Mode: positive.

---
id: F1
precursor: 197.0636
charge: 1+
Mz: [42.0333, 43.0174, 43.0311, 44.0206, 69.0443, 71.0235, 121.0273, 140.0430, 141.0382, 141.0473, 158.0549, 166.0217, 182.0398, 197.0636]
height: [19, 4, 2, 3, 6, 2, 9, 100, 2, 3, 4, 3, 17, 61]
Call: Tentative composition C9H10NO4+. What was isolated is the M+1 isotope of that ion. RT 5.8 min. Energy setting: 20.

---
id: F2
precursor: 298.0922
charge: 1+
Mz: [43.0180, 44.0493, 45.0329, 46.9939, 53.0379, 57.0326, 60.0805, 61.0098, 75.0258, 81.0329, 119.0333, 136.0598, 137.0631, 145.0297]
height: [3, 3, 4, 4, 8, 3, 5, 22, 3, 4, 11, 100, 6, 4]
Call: [M+H]+ of C11H15N5O3S, probably 5'-methylthioadenosine, CSCC1OC(n2cnc3c(N)ncnc32)C(O)C1O. A better scan would help confirm this. RT 5.8 min. Energy setting: 20.
Fragment ions: 45.0329 C2H5O+ | 53.0379 C4H5+ | 60.0805 C3H10N+ | 61.0098 C2H5S+ | 119.0333 C5H3N4+ | 136.0598 C5H6N5+ protonated adenine
Structure candidates for C11H15N5O3S [M+H]+, most likely first: 5'-methylthioadenosine, CSCC1OC(n2cnc3c(N)ncnc32)C(O)C1O: 0.71 | not listed: 0.29

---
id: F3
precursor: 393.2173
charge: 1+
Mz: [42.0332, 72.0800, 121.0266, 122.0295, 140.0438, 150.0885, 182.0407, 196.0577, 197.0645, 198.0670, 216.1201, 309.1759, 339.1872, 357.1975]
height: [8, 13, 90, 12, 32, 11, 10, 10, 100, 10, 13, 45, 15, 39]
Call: Neutral losses: 2 H2O to 357.1975, 3 H2O to 339.1872. Fragments with one fitting formula: 72.0800 C4H10N+, 42.0332 C2H4N+. No confident formula. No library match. RT 5.8 min. Energy setting: 20.

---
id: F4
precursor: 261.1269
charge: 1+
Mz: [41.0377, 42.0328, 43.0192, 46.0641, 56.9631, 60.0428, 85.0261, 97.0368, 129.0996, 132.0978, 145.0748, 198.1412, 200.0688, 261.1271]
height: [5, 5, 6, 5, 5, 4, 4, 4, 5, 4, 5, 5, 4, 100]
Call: The ion is C10H22NaO6+. Another ion of the same compound would help confirm this. RT 5.8 min. Energy setting: 20.

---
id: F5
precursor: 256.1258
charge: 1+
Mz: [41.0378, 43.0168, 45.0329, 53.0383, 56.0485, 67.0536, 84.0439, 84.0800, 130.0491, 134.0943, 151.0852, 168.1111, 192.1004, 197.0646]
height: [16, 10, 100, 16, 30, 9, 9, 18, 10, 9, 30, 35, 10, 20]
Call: Ranked ion formulas (unconfirmed): C11H18N3O4+ 0.69. If right, neutral C11H17N3O4, [M+H]+. Assuming C11H18N3O4+: assigned ions: 168.1111 C8H14N3O+, 151.0852 C8H11N2O+, 134.0943 C9H12N+, 130.0491 C5H8NO3+, 84.0800 C5H10N+, 84.0439 C4H6NO+, 67.0536 C5H7+, 56.0485 C3H6N+, 53.0383 C4H5+, 45.0329 C2H5O+, 43.0168 C2H3O+, 41.0378 C3H5+. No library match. RT 5.8 min. Energy setting: 20.

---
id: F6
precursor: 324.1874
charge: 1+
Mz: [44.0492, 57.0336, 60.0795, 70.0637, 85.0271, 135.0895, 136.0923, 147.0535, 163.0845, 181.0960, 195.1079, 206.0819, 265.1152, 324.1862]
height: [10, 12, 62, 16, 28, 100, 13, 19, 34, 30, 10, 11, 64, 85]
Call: Tentative composition C16H26N3O4+. RT 5.8 min. Energy setting: 20.
Fragment ions: 44.0492 C2H6N+ | 57.0336 C3H5O+ | 60.0795 C3H10N+ | 70.0637 C4H8N+ | 85.0271 C4H5O2+ | 135.0895 C8H11N2+ | 147.0535 C8H7N2O+ | 163.0845 C9H11N2O+ | 181.0960 C9H13N2O2+ | 206.0819 C11H12NO3+ | 265.1152 C13H17N2O4+ (C3H9N lost)

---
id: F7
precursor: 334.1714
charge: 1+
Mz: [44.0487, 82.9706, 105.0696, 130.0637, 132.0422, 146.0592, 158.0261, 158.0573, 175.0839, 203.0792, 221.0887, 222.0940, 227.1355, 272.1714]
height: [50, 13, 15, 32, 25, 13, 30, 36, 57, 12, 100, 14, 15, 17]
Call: Fragments with one fitting formula: 44.0487 C2H6N+. No confident formula. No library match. RT 5.8 min. Energy setting: 20.

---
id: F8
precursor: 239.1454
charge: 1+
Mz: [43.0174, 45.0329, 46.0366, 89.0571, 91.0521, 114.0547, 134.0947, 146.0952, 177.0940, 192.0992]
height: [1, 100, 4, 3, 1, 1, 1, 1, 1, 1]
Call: [M+H]+ of C10H22O6; a weak lead is pentaethylene glycol, OCCOCCOCCOCCOCCO or something close to it. RT 5.8 min. Energy setting: 20.
Fragment ions: 45.0329 C2H5O+
Structure candidates for C10H22O6 [M+H]+, most likely first: pentaethylene glycol, OCCOCCOCCOCCOCCO: 0.25 | not listed: 0.75

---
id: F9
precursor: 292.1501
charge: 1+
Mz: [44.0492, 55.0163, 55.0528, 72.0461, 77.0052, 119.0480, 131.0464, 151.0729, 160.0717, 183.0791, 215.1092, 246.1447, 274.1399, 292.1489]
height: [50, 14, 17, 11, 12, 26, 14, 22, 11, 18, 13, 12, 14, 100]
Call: Neutral losses: H2O to 274.1399, CH2O2 to 246.1447. Fragments with one fitting formula: 55.0528 C4H7+, 55.0163 C3H3O+, 44.0492 C2H6N+. Ranked ion formulas (unconfirmed): C14H23NNaO4+ 0.12. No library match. RT 5.8 min. Energy setting: 20.

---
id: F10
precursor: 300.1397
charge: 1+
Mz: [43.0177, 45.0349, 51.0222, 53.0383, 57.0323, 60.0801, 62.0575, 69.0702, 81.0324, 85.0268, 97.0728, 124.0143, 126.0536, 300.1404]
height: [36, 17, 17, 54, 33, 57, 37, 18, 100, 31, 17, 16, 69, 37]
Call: Fragments with one fitting formula: 69.0702 C5H9+, 60.0801 C3H10N+, 57.0323 C3H5O+, 45.0349 C2H5O+, 43.0177 C2H3O+. Ranked ion formulas (unconfirmed): C14H22NO6+ 0.18. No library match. RT 5.8 min. Energy setting: 20.

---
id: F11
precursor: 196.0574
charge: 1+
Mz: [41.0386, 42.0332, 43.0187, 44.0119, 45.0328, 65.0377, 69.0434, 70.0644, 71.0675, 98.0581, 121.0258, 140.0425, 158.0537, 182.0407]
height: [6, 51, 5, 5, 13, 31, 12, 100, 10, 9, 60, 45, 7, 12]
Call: Neutral losses: C2H5NO2 to 121.0258. Fragments with one fitting formula: 70.0644 C4H8N+, 45.0328 C2H5O+, 43.0187 C2H3O+, 42.0332 C2H4N+, 41.0386 C3H5+. No confident formula. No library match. RT 5.9 min. Energy setting: 20.

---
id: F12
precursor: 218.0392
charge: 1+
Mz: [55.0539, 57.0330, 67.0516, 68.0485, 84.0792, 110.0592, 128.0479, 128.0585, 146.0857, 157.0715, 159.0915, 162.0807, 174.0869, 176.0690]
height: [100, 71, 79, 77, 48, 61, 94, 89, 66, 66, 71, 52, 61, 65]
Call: The ion is C9H9NNaO4+. Another ion of the same compound would help confirm this. RT 5.9 min. Energy setting: 20.

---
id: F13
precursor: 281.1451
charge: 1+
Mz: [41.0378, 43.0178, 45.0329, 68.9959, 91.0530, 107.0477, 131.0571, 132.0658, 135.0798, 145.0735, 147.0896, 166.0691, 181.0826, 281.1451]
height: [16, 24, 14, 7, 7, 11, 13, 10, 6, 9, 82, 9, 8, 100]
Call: Fragments with one fitting formula: 45.0329 C2H5O+, 43.0178 C2H3O+, 41.0378 C3H5+. No confident formula. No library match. RT 5.9 min. Energy setting: 20.

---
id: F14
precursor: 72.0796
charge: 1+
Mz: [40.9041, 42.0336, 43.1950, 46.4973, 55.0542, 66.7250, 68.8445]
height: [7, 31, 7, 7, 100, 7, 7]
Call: Tentative composition C4H10N+. RT 5.9 min. Energy setting: 20.
Fragment ions: 42.0336 C2H4N+ (C2H6 lost) | 55.0542 C4H7+ (NH3 lost)
Structure candidates for C4H9N [M+H]+, most likely first: Pyrrolidine, C1CCNC1: 0.35 | not listed: 0.65

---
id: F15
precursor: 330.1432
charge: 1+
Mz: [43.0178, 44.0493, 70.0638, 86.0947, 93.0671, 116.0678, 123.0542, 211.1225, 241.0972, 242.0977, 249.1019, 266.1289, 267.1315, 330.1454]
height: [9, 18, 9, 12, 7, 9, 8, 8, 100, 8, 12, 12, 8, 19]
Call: Neutral losses: CH2O2 + H2O to 266.1289. Fragments with one fitting formula: 86.0947 C5H12N+, 70.0638 C4H8N+, 44.0493 C2H6N+, 43.0178 C2H3O+. No confident formula. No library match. RT 5.9 min. Energy setting: 20.

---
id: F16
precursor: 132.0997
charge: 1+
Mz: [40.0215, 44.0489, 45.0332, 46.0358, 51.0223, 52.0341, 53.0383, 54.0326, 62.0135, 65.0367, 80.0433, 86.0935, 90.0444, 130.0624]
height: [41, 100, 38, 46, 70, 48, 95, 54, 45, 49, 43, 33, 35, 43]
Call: The ion is C6H14NO2+. A better scan would help confirm this. RT 5.9 min. Energy setting: 20.
Fragment ions: 44.0489 C2H6N+ (C4H8O2 lost) | 45.0332 C2H5O+ (C4H9NO lost) | 51.0223 C4H3+ (C2H11NO2 lost) | 53.0383 C4H5+ (C2H9NO2 lost) | 54.0326 C3H4N+ (C3H10O2 lost) | 65.0367 C5H5+ (CH9NO2 lost)
Structure candidates for C6H13NO2 [M+H]+, most likely first: Leucine, CC(C)CC(N)C(=O)O: 0.11 | Isoleucine, CCC(C)C(N)C(=O)O: 0.04 | N-Methylvaline, CNC(C(=O)O)C(C)C: 0.03 | not listed: 0.82

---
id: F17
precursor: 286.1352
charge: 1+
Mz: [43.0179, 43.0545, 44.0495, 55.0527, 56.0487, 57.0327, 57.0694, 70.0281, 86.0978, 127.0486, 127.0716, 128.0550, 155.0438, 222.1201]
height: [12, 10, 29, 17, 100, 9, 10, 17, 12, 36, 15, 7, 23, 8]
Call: Tentative composition C12H20N3O5+. A better scan would help confirm this. RT 5.9 min. Energy setting: 20.
Fragment ions: 43.0179 C2H3O+ | 43.0545 C3H7+ | 44.0495 C2H6N+ | 55.0527 C4H7+ | 56.0487 C3H6N+ | 57.0327 C3H5O+ | 57.0694 C4H9+ | 70.0281 C3H4NO+ | 86.0978 C5H12N+ | 127.0486 C5H7N2O2+ | 155.0438 C6H7N2O3+

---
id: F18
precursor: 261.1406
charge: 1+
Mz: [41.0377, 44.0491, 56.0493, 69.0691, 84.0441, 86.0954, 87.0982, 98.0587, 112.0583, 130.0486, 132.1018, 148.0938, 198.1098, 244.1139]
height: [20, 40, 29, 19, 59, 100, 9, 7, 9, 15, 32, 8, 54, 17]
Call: C11H21N2O5+; most likely C11H20N2O5 as [M+H]+. No structure assigned. Class: Carboxylic acids and derivatives. RT 5.9 min. Energy setting: 20.
Fragment ions: 41.0377 C3H5+ | 44.0491 C2H6N+ | 56.0493 C3H6N+ | 69.0691 C5H9+ | 84.0441 C4H6NO+ | 86.0954 C5H12N+ | 98.0587 C5H8NO+ | 130.0486 C5H8NO3+ | 132.1018 C6H14NO2+ | 198.1098 C10H16NO3+ (CH5NO2 lost) | 244.1139 C11H18NO5+ (NH3 lost)
Structure candidates for C11H20N2O5 [M+H]+, most likely first: gamma-Glu-Ile, CCC(C)C(NC(=O)CCC(N)C(=O)O)C(=O)O: 0.30 | gamma-Glutamylleucine, CC(C)CC(NC(=O)CCC(N)C(=O)O)C(=O)O: 0.23 | 2-[[(4S)-4-amino-4-carboxybutanoyl]amino]hexanoic acid, CCCCC(NC(=O)CCC(N)C(=O)O)C(=O)O: 0.07 | not listed: 0.40

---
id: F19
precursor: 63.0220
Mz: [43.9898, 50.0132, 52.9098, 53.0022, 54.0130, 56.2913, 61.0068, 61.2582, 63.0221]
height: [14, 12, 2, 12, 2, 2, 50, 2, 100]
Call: The ion is C5H3+. May be an in-source fragment. RT 5.9 min. Energy setting: 20.

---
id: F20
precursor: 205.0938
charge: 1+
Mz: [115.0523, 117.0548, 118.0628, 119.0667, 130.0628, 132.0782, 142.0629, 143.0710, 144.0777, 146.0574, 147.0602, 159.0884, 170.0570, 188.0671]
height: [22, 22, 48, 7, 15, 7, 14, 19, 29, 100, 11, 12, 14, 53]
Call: [M+H]+ of C11H12N2O2, probably Tryptophan, NC(Cc1c[nH]c2ccccc12)C(=O)O. Class: Indoles and derivatives. RT 5.9 min. Energy setting: 20.
Fragment ions: 115.0523 C9H7+ (C2H6N2O2 lost) | 118.0628 C8H8N+ (piece *c1c[nH]c2ccccc12) | 130.0628 C9H8N+ indolylmethyl (quinolinium) | 132.0782 C9H10N+ (piece *Cc1c[nH]c2ccccc12) | 142.0629 C10H8N+ (CH5NO2 lost) | 146.0574 C9H8NO+ (C2H5NO lost)
Structure candidates for C11H12N2O2 [M+H]+, most likely first: Tryptophan, NC(Cc1c[nH]c2ccccc12)C(=O)O: 0.80 | not listed: 0.20

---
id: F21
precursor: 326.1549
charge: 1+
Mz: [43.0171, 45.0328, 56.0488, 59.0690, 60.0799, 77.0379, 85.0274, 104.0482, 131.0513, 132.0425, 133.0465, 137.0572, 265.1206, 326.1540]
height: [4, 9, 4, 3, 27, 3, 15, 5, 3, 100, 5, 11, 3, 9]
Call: Tentative composition C14H25NNaO6+. Another ion of the same compound would help confirm this. RT 5.9 min. Energy setting: 20.
Fragment ions: 45.0328 C2H5O+ | 60.0799 C3H10N+ | 326.1540 precursor

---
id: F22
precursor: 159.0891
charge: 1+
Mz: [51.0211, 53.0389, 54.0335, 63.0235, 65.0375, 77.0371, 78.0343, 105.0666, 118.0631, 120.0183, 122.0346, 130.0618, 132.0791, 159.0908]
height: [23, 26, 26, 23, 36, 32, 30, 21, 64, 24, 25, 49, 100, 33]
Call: Tentative composition C10H11N2+. Another ion of the same compound would help confirm this. RT 5.9 min. Energy setting: 20.
Fragment ions: 51.0211 C4H3+ | 53.0389 C4H5+ | 54.0335 C3H4N+ | 63.0235 C5H3+ (C5H8N2 lost) | 65.0375 C5H5+ (C5H6N2 lost) | 77.0371 C6H5+ (C4H6N2 lost) | 78.0343 C5H4N+ (C5H7N lost) | 118.0631 C8H8N+ (C2H3N lost) | 132.0791 C9H10N+ (HCN lost) | 159.0908 precursor

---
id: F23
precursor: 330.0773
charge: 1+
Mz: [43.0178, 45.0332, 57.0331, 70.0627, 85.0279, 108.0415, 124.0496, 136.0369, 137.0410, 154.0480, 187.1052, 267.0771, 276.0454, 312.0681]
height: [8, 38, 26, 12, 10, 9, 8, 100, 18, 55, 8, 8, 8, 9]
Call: C13H16NO9+; most likely C13H15NO9 as [M+H]+. No structure assigned. Class: Organooxygen compounds. A better scan would help confirm this. RT 6.0 min. Energy setting: 20.
Fragment ions: 43.0178 C2H3O+ | 45.0332 C2H5O+ | 57.0331 C3H5O+ | 85.0279 C4H5O2+ | 136.0369 C7H6NO2+ | 154.0480 C7H8NO3+ | 312.0681 C13H14NO8+ (H2O lost)

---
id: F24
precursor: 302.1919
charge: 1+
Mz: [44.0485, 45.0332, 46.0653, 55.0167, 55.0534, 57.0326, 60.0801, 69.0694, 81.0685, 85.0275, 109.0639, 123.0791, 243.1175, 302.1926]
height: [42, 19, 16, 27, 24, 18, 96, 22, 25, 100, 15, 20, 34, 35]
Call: Tentative composition C15H28NO5+. A better scan would help confirm this. RT 6.0 min. Energy setting: 20.
Fragment ions: 44.0485 C2H6N+ | 45.0332 C2H5O+ | 46.0653 C2H8N+ | 55.0167 C3H3O+ | 55.0534 C4H7+ | 57.0326 C3H5O+ | 60.0801 C3H10N+ | 69.0694 C5H9+ | 81.0685 C6H9+ | 85.0275 C4H5O2+ | 109.0639 C7H9O+ | 123.0791 C8H11O+ | 302.1926 precursor

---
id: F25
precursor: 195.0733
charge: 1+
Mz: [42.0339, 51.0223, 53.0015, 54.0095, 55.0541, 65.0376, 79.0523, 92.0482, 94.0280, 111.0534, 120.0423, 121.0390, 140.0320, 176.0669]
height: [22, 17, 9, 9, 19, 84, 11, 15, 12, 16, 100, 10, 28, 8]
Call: [M+H]+ of C9H10N2O3, probably 4-Aminohippuric acid, Nc1ccc(C(=O)NCC(=O)O)cc1. A better scan would help confirm this. RT 6.0 min. Energy setting: 20.
Fragment ions: 42.0339 C2H4N+ | 51.0223 C4H3+ | 53.0015 C3HO+ | 55.0541 C4H7+ | 65.0376 C5H5+ | 79.0523 C6H7+ | 92.0482 C6H6N+ (piece *c1ccc(N)cc1) | 94.0280 C5H4NO+ | 111.0534 C5H7N2O+ (C4H4O2 lost) | 120.0423 C7H6NO+ (piece *C(=O)c1ccc(N)cc1) | 121.0390 C6H5N2O+ (C3H6O2 lost) | 140.0320 C6H6NO3+ (C3H5N lost)
Structure candidates for C9H10N2O3 [M+H]+, most likely first: 4-Aminohippuric acid, Nc1ccc(C(=O)NCC(=O)O)cc1: 0.71 | not listed: 0.29

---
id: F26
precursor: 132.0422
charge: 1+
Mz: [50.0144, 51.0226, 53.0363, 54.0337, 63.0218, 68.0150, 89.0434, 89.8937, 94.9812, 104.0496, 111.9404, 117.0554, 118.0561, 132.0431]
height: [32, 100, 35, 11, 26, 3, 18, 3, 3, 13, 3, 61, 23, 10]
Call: Tentative composition C8H6NO+. Another ion of the same compound would help confirm this. RT 6.0 min. Energy setting: 20.
Fragment ions: 51.0226 C4H3+ (C4H3NO lost) | 63.0218 C5H3+ (C3H3NO lost) | 104.0496 C7H6N+ (CO lost) | 132.0431 precursor

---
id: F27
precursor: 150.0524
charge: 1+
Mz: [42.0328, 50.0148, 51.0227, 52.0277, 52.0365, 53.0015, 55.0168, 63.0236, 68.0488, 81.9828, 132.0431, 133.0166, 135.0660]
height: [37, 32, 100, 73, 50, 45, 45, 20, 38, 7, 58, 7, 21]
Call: Tentative composition C8H8NO2+. A better scan would help confirm this. RT 6.0 min. Energy setting: 20.
Fragment ions: 42.0328 C2H4N+ | 51.0227 C4H3+ (C4H5NO2 lost) | 53.0015 C3HO+ (C5H7NO lost) | 55.0168 C3H3O+ (C5H5NO lost) | 63.0236 C5H3+ (C3H5NO2 lost) | 68.0488 C4H6N+ (C4H2O2 lost) | 132.0431 C8H6NO+ (H2O lost)

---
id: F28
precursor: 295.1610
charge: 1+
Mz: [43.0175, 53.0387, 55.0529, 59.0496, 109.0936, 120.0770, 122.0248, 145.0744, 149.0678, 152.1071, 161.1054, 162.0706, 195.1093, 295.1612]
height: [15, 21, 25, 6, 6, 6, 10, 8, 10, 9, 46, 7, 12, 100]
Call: Fragments with one fitting formula: 59.0496 C3H7O+, 55.0529 C4H7+, 43.0175 C2H3O+. No confident formula. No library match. RT 6.0 min. Energy setting: 20.

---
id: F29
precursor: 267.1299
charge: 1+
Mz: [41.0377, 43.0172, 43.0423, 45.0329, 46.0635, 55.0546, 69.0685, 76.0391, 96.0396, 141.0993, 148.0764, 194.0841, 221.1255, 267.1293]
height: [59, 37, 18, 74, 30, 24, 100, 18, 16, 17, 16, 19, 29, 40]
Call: Neutral losses: CH2O2 to 221.1255. Fragments with one fitting formula: 76.0391 C2H6NO2+, 69.0685 C5H9+, 55.0546 C4H7+, 46.0635 C2H8N+, 45.0329 C2H5O+, 43.0172 C2H3O+, 41.0377 C3H5+. Ranked ion formulas (unconfirmed): C13H19N2O4+ 0.43. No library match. RT 6.0 min. Energy setting: 20.

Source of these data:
Sample origin: Homo sapiens
Instrument: Bruker TIMS tof MS
Study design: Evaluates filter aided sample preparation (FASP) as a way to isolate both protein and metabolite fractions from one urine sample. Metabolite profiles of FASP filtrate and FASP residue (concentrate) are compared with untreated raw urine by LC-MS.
Material: urine
Extract: FASP filtrate
Sample metadata: factor: Metabolite peak Area; chromatography: Reversed phase; Bruker Intensity Solo 1.8 C18-2 (2.1 × 100 mm 1.8 μm 90 Å); sample source: Urine
Dataset: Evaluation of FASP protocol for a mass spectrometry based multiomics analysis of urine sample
